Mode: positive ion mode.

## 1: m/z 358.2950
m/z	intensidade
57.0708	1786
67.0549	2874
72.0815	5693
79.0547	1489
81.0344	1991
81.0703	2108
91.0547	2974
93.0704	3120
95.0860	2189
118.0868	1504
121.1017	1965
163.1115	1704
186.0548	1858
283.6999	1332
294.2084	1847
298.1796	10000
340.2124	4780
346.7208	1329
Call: Ion formula probably C20H40NO4+. This scan alone may not settle the call. (p = 0.86). Eluted at 302 s.
Peaks: 163.1115 C11H15O+ | 121.1017 C9H13+ | 118.0868 C5H12NO2+ | 95.0860 C7H11+ | 93.0704 C7H9+ | 91.0547 C7H7+ | 81.0703 C6H9+ | 81.0344 C5H5O+ | 79.0547 C6H7+ | 72.0815 C4H10N+ | 67.0549 C5H7+ | 57.0708 C4H9+

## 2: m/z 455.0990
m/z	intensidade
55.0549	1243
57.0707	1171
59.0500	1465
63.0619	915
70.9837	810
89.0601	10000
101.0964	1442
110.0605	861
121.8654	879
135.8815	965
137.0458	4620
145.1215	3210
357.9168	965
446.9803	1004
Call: By mass alone: 89.0601 C4H9O2+, 59.0500 C3H7O+, 57.0707 C4H9+, 55.0549 C4H7+. Commonly read as 89.0601 (polyethylene glycol unit), though other structures fit. Eluted at 300 s.

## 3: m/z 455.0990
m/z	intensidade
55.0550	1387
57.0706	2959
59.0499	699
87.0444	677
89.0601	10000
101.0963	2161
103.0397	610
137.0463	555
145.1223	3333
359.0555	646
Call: Ranked ion formulas (unconfirmed): C23H19O10+ (score 0.44, explains 94%). By mass alone: 89.0601 C4H9O2+, 87.0444 C4H7O2+, 59.0499 C3H7O+, 57.0706 C4H9+, 55.0550 C4H7+. Commonly read as 89.0601 (polyethylene glycol unit), though other structures fit. Eluted at 301 s.

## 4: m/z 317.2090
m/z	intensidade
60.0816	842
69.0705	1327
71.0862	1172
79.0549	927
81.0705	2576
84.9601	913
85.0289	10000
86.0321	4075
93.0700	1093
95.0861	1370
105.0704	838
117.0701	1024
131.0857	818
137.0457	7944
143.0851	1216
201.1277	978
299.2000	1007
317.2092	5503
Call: C20H29O3+; most likely C20H28O3 as [M+H]+. No structure assigned. (p = 0.74). Eluted at 300 s.
Peaks: 317.2092 C20H29O3+ (precursor) | 299.2000 C20H27O2+ | 201.1277 C14H17O+ | 143.0851 C11H11+ | 131.0857 C10H11+ | 117.0701 C9H9+ | 105.0704 C8H9+ | 95.0861 C7H11+ | 93.0700 C7H9+ | 85.0289 C4H5O2+ | 81.0705 C6H9+ | 79.0549 C6H7+ | 71.0862 C5H11+ | 69.0705 C5H9+

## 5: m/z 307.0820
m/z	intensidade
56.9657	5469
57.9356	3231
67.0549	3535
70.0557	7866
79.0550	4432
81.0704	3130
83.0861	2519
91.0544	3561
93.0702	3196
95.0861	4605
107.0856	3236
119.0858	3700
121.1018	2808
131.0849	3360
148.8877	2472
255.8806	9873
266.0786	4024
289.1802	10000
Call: Ion formula probably C16H11N4O3+. The call may need more than this one scan. Eluted at 303 s.

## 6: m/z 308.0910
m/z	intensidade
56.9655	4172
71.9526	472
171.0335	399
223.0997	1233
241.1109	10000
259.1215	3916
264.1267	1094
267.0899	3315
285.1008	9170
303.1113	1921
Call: Reads as metal adduct ion. (p = 0.63). Eluted at 294 s.

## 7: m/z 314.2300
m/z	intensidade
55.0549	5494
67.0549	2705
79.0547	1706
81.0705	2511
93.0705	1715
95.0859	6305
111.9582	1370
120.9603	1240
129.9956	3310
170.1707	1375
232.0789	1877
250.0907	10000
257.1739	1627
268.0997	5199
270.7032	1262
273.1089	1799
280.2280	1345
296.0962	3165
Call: Ion formula probably C17H32NO4+. This scan alone may not settle the call. Eluted at 299 s.

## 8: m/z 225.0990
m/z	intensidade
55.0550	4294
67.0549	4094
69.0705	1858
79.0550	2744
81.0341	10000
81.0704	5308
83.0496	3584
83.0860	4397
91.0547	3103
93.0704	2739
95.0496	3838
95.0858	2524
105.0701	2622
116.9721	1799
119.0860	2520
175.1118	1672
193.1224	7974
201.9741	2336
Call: By mass alone: 119.0860 C9H11+, 105.0701 C8H9+, 95.0858 C7H11+, 93.0704 C7H9+, 91.0547 C7H7+, 83.0860 C6H11+, 81.0704 C6H9+, 79.0550 C6H7+, 69.0705 C5H9+, 67.0549 C5H7+, 55.0550 C4H7+. Commonly read as 91.0547 (benzyl or tropylium), though other structures fit. Eluted at 301 s.

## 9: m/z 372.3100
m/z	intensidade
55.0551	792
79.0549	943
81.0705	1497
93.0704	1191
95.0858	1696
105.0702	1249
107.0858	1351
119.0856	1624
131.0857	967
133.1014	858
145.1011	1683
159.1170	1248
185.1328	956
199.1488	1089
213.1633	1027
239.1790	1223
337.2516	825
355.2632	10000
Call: The ion is C21H42NO4+. This scan alone may not settle the call. (p = 0.97). Eluted at 303 s.
Candidates for C21H38O4 [M+NH4]+, with the chance of each: Rioprostil, CCCCC(C)(O)CC=CC1C(O)CC(=O)C1CCCCCCCO: 0.11 | something else: 0.89
Peaks: 199.1488 C15H19+ | 185.1328 C14H17+ | 159.1170 C12H15+ | 145.1011 C11H13+ | 133.1014 C10H13+ | 131.0857 C10H11+ | 119.0856 C9H11+ | 107.0858 C8H11+ | 105.0702 C8H9+ | 95.0858 C7H11+ | 93.0704 C7H9+ | 81.0705 C6H9+ | 79.0549 C6H7+ | 55.0551 C4H7+

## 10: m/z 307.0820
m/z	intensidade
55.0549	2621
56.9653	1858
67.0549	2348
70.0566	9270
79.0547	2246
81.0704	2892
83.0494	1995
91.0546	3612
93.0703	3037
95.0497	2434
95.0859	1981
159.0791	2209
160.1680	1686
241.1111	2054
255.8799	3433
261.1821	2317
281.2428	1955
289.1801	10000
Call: Ion formula probably C16H11N4O3+. The call may need more than this one scan. Eluted at 295 s.

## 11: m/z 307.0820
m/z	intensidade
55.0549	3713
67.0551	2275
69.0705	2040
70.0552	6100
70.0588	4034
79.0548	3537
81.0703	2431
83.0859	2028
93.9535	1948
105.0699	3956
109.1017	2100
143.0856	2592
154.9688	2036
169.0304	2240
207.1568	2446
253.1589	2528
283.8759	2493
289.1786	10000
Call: By mass alone: 109.1017 C8H13+, 83.0859 C6H11+, 81.0703 C6H9+, 79.0548 C6H7+, 69.0705 C5H9+, 67.0551 C5H7+, 55.0549 C4H7+. Eluted at 301 s.

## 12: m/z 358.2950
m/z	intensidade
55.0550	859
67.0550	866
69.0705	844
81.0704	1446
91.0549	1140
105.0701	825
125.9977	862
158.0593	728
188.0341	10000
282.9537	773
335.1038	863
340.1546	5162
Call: Ion formula probably C20H40NO4+. This scan alone may not settle the call. Eluted at 293 s.

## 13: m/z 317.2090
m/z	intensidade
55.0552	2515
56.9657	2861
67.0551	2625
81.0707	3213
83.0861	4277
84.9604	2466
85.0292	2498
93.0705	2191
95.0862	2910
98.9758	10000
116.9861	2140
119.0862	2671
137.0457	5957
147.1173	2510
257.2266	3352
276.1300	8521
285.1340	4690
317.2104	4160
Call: Ion formula probably C20H29O3+. This scan alone may not settle the call. Eluted at 302 s.

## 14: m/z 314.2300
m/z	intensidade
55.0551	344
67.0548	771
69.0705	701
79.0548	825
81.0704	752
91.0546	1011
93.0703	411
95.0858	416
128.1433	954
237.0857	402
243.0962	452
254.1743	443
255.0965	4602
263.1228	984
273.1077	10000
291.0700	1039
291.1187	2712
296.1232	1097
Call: Ion formula probably C17H32NO4+. This scan alone may not settle the call. Some main peaks are unassigned, so the spectrum may be mixed. Eluted at 293 s.

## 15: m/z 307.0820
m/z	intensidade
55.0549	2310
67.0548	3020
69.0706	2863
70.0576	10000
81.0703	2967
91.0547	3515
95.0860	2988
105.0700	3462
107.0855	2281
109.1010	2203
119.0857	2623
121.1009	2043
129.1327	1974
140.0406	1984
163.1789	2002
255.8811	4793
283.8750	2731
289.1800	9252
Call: Ion formula probably C16H11N4O3+. The call may need more than this one scan. Eluted at 297 s.

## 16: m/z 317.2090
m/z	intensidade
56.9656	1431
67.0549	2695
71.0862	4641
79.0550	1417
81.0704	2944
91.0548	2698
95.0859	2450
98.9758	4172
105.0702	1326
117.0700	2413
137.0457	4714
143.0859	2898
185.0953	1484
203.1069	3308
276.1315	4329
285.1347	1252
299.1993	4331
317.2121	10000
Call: The ion is C20H29O3+. (p = 1.00). Eluted at 303 s.
Peaks: 317.2121 C20H29O3+ (precursor) | 299.1993 C20H27O2+ | 203.1069 C13H15O2+ | 185.0953 C13H13O+ | 143.0859 C11H11+ | 117.0700 C9H9+ | 105.0702 C8H9+ | 95.0859 C7H11+ | 91.0548 C7H7+ | 81.0704 C6H9+ | 79.0550 C6H7+ | 71.0862 C5H11+ | 67.0549 C5H7+

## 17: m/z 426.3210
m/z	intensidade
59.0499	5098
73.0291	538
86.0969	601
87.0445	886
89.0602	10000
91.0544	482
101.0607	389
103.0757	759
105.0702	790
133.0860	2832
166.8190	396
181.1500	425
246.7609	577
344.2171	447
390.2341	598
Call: Ion formula probably C24H44NO5+. (p = 0.70). Eluted at 293 s.
Peaks: 105.0702 C8H9+ | 103.0757 C5H11O2+ | 91.0544 C7H7+ | 87.0445 C4H7O2+ | 86.0969 C5H12N+ | 73.0291 C3H5O2+ | 59.0499 C3H7O+

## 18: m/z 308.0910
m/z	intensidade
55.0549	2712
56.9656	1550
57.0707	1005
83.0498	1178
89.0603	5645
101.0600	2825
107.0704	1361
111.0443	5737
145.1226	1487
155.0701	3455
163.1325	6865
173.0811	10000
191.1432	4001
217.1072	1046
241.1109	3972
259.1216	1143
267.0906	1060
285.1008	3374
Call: By mass alone: 107.0704 C4H11O3+, 89.0603 C4H9O2+, 57.0707 C4H9+, 55.0549 C4H7+. Commonly read as 89.0603 (polyethylene glycol unit), though other structures fit. Eluted at 298 s.

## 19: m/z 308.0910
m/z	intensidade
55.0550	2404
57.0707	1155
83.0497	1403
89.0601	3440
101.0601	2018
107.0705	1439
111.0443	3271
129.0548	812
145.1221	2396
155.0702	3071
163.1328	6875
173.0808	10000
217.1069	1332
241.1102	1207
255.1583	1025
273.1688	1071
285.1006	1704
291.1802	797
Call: Ranked ion formulas (unconfirmed): C10H18N3O6S+ (score 0.12, explains 78%). By mass alone: 107.0705 C4H11O3+, 89.0601 C4H9O2+, 57.0707 C4H9+, 55.0550 C4H7+. Commonly read as 89.0601 (polyethylene glycol unit), though other structures fit. Eluted at 297 s.

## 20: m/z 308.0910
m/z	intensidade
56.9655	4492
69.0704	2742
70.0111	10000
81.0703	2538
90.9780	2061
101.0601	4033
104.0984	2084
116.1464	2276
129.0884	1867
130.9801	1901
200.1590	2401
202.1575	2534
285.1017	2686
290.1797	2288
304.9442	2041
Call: By mass alone: 81.0703 C6H9+, 69.0704 C5H9+. Eluted at 303 s.

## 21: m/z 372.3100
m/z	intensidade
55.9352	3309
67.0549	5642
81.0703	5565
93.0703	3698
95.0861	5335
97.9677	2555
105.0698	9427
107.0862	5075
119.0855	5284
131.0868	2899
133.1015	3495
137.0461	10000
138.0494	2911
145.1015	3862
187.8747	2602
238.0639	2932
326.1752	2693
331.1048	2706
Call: Ion formula probably C21H42NO4+. (p = 0.79). Eluted at 293 s.
Peaks: 145.1015 C11H13+ | 133.1015 C10H13+ | 131.0868 C10H11+ | 119.0855 C9H11+ | 107.0862 C8H11+ | 105.0698 C8H9+ | 95.0861 C7H11+ | 93.0703 C7H9+ | 81.0703 C6H9+ | 67.0549 C5H7+

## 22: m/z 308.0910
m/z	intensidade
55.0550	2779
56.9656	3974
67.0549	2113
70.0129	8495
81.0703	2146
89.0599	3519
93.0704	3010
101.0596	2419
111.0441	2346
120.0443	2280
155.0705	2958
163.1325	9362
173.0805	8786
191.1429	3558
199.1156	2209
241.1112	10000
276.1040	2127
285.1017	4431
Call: By mass alone: 93.0704 C7H9+, 89.0599 C4H9O2+, 81.0703 C6H9+, 67.0549 C5H7+, 55.0550 C4H7+. Commonly read as 89.0599 (polyethylene glycol unit), though other structures fit. Eluted at 300 s.

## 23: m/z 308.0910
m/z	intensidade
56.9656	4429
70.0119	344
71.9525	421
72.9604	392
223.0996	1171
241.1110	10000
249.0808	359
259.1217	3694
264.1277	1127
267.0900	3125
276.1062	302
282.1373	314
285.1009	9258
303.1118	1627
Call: Reads as metal adduct ion. (p = 0.63). Eluted at 293 s.

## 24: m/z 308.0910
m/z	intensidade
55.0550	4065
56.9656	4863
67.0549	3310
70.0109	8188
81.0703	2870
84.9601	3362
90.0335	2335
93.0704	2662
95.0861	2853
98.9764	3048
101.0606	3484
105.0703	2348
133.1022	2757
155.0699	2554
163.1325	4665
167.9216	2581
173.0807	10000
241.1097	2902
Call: By mass alone: 133.1022 C10H13+, 105.0703 C8H9+, 95.0861 C7H11+, 93.0704 C7H9+, 81.0703 C6H9+, 67.0549 C5H7+, 55.0550 C4H7+. Eluted at 301 s.

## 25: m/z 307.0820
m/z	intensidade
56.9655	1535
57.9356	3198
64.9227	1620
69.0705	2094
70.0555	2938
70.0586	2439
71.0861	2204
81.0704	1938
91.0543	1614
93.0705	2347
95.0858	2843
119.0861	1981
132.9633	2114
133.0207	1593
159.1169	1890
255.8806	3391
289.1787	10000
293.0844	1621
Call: By mass alone: 119.0861 C9H11+, 95.0858 C7H11+, 93.0705 C7H9+, 91.0543 C7H7+, 81.0704 C6H9+, 71.0861 C5H11+, 69.0705 C5H9+. Commonly read as 91.0543 (benzyl or tropylium), though other structures fit. Eluted at 300 s.

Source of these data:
Organism: Papio
MS platform: Q Exactive
Preparation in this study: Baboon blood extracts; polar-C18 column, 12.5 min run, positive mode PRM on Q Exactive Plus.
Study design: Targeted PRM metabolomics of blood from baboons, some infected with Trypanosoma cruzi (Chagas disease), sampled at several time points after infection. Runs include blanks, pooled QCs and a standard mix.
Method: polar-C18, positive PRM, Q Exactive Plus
Material: blood
Study: Massive UTEP BB Pos PRM 04192019
